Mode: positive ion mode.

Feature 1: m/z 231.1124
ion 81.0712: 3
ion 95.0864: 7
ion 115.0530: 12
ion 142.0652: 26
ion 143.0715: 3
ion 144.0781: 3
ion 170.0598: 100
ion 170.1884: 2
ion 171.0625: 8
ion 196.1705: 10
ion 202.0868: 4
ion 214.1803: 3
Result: Fragments with one fitting formula: 142.0652 C10H8N+. Tentative formulas, best first: C13H15N2O2+, score 0.32. tR 205 s.

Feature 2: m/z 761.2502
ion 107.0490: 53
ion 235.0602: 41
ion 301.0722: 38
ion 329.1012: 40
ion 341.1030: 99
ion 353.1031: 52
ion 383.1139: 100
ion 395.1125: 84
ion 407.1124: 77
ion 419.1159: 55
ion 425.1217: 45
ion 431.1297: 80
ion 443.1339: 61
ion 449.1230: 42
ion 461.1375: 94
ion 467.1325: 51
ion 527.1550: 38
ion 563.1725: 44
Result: Likely formula C33H44O20 ([M+H]+, ion C33H45O20+). tR 206 s.

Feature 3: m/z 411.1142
ion 85.0297: 44
ion 87.0074: 23 = C3H3O3+
ion 97.0287: 29 = C5H5O2+
ion 99.0433: 10 = C5H7O2+
ion 105.0174: 16 = C3H5O4+
ion 109.0285: 31 = C6H5O2+
ion 112.1118: 20
ion 127.0395: 100 = C6H7O3+
ion 129.1364: 14
ion 145.0490: 33 = C6H9O4+
ion 147.1166: 17 = C11H15+
ion 151.0768: 14
ion 159.0291: 25 = C6H7O5+
ion 189.0404: 9 = C7H9O6+
ion 207.1382: 10
ion 208.1726: 10
ion 231.0477: 21
ion 353.3289: 29
Result: Best ion formula, uncertain: C15H23O13+. tR 215 s.
Candidates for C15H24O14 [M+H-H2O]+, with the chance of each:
- 11% O=C(O)CC(=O)OCC1OC(OC2C(CO)OC(O)C(O)C2O)C(O)C(O)C1O (in silico)
- 6% O=C(O)CC(=O)OCC1OC(OCC2OC(O)C(O)C(O)C2O)C(O)C(O)C1O (in silico)
- 83% none of these

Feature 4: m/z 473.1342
ion 95.0856: 55 = C7H11+
ion 108.0444: 26 = C6H6NO+
ion 119.0842: 17
ion 123.0799: 66 = C8H11O+
ion 135.1160: 30 = C10H15+
ion 149.0958: 63 = C10H13O+
ion 156.0109: 19 = C6H6NO2S+
ion 156.0765: 69 = C6H10N3O2+
ion 161.1311: 20
ion 165.1277: 23 = C11H17O+
ion 177.0545: 43 = C10H9O3+
ion 189.1271: 28 = C13H17O+
ion 207.1380: 100 = C13H19O2+
ion 208.1403: 17
ion 311.0807: 32 = C12H15N4O4S+ (C6H10O5 lost)
ion 314.1401: 16 = C13H22N4O3S+•
ion 353.0923: 57 = C14H17N4O5S+ (C4H8O4 lost)
ion 473.1326: 67 = C18H25N4O9S+ (precursor)
Result: Likely formula C18H24N4O9S ([M+H]+, ion C18H25N4O9S+). Likely class: Benzene and substituted derivatives. This scan alone may not settle the call. tR 218 s.
Candidates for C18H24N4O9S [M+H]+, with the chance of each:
- 15% COc1cc(NS(=O)(=O)c2ccc(NC3OC(CO)C(O)C(O)C3O)cc2)nc(OC)n1 (in silico)
- 85% none of these

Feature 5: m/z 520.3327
ion 87.0461: 10
ion 89.0600: 48 = C4H9O2+ from *CCOCCO
ion 129.1012: 11
ion 133.0856: 100 = C6H13O3+ from *CCOCCOCCO
ion 134.0908: 10
ion 145.1016: 10 = C11H13+
ion 151.0777: 10
ion 163.0385: 34 = C9H7O3+
ion 165.0938: 14
ion 177.0555: 11 = C10H9O3+
ion 177.1119: 45 = C8H17O4+ from *CCOCCOCCOCCO
ion 187.1098: 14
ion 240.1548: 16
ion 261.1256: 25
ion 353.3296: 15
ion 359.2015: 19
ion 410.3117: 20 = C20H44NO7+ (C2H6O5 lost)
ion 503.3060: 19 = C22H47O12+ (NH3 lost)
Result: Likely undecaethylene glycol, OCCOCCOCCOCCOCCOCCOCCOCCOCCOCCOCCO (C22H46O12, [M+NH4]+). tR 222 s.
Candidates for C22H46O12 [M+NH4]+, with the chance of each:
- 71% undecaethylene glycol, OCCOCCOCCOCCOCCOCCOCCOCCOCCOCCOCCO
- 29% none of these

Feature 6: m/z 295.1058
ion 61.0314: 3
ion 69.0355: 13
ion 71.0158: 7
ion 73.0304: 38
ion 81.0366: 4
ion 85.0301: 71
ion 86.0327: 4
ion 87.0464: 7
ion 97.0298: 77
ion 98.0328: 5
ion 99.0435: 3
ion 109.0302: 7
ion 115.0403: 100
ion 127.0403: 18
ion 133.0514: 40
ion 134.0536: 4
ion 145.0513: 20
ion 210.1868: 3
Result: Fragments with one fitting formula: 145.0513 C7H5N4+, 133.0514 C6H5N4+. tR 242 s.

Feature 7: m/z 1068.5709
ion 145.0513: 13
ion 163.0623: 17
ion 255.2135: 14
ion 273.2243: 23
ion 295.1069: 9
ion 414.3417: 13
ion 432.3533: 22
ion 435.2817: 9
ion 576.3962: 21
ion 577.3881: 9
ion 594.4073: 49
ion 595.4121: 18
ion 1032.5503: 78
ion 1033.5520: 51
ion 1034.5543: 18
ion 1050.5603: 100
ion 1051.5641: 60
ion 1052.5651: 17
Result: Neutral losses: H2O to 1050.5603, 2 H2O to 1032.5503. Fragments with one fitting formula: 145.0513 C7H5N4+. tR 242 s.

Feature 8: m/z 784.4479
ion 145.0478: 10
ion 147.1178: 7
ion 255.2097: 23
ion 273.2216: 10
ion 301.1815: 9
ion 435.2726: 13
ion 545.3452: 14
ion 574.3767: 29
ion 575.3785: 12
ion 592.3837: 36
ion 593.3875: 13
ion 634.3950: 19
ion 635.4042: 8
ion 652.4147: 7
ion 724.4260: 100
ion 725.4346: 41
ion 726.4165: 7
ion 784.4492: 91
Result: Neutral losses: C2H4O2 to 724.4260. tR 250 s.

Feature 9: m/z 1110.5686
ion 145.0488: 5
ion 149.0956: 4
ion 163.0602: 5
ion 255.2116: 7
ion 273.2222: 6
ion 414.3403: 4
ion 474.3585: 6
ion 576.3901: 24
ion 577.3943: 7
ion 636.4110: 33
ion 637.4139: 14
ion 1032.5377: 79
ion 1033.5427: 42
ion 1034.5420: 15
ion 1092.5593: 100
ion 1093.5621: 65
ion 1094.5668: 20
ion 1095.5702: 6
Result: Neutral losses: H2O to 1092.5593. Fragments with one fitting formula: 163.0602 C6H11O5+. tR 257 s.

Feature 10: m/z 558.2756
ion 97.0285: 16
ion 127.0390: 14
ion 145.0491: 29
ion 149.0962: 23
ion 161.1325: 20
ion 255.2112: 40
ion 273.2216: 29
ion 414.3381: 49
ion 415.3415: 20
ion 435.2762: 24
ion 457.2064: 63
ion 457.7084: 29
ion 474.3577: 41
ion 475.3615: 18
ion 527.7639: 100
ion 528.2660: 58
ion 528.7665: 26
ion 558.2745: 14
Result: Fragments with one fitting formula: 161.1325 C12H17+, 149.0962 C10H13O+, 127.0390 C6H7O3+, 97.0285 C5H5O2+. tR 257 s.

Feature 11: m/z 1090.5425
ion 145.0484: 8
ion 149.0948: 6
ion 163.0612: 7
ion 169.1344: 6
ion 197.1282: 6
ion 227.0991: 4
ion 253.1949: 13 = C19H25+
ion 268.1657: 5
ion 326.1689: 4
ion 397.2100: 5
ion 429.1965: 7 = C17H33O12+
ion 472.3409: 4 = C29H46NO4+
ion 498.2224: 4 = C38H28N+
ion 526.2504: 5
ion 1030.5223: 79 = C50H80NO21+ (C2H4O2 lost)
ion 1031.5251: 44
ion 1032.5212: 16
ion 1090.5442: 100 = C52H84NO23+ (precursor)
Result: Likely formula C52H83NO23 ([M+H]+, ion C52H84NO23+). tR 266 s.
Candidates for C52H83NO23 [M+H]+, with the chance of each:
- 20% CC(=O)OC1CC(C)CNC12OC1CC3C4CC=C5CC(OC6OC(CO)C(OC7OC(CO)C(O)C(OC8OCC(O)C(O)C8O)C7OC7OC(CO)C(O)C(O)C7O)C(O)C6O)CCC5(C)C4CCC3(C)C1C2C (in silico)
- 80% none of these

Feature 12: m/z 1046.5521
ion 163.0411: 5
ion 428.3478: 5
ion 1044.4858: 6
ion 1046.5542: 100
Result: Best ion formula, uncertain: C51H84NO21+. This scan alone may not settle the call. tR 279 s.

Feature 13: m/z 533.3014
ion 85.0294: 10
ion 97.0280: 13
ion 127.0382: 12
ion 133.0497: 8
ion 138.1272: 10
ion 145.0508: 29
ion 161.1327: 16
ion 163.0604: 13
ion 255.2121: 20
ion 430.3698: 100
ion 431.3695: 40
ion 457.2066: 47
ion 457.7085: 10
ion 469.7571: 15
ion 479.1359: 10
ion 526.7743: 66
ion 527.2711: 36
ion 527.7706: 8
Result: Fragments with one fitting formula: 163.0604 C6H11O5+, 161.1327 C12H17+, 145.0508 C7H5N4+, 133.0497 C5H9O4+, 97.0280 C5H5O2+. tR 283 s.

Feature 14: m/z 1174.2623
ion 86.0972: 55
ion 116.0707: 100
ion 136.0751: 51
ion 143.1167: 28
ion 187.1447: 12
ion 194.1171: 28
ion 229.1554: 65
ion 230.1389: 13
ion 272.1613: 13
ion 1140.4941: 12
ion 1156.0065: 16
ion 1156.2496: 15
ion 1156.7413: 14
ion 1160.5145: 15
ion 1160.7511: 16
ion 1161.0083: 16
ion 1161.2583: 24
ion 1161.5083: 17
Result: Neutral losses: H2O to 1156.2496. Fragments with one fitting formula: 116.0707 C5H10NO2+. tR 302 s.

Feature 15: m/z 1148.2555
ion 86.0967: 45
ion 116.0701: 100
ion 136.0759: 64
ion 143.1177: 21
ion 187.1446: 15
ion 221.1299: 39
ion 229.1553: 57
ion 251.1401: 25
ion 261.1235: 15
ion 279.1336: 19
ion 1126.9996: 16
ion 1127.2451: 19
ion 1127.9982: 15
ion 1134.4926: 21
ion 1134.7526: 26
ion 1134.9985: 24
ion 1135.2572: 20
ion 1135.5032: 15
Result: Fragments with one fitting formula: 143.1177 C7H15N2O+, 136.0759 C8H10NO+, 86.0967 C5H12N+. tR 312 s.

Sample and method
Source given for the study: food metagenome
Acquired on: maXis
Preparation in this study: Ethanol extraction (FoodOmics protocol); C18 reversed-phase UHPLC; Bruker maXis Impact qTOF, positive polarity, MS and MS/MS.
Sample: method: C18 reversed-phase UHPLC, maXis Impact, positive mode; time: Day 1; material: tomato; extract: ethanol
Study: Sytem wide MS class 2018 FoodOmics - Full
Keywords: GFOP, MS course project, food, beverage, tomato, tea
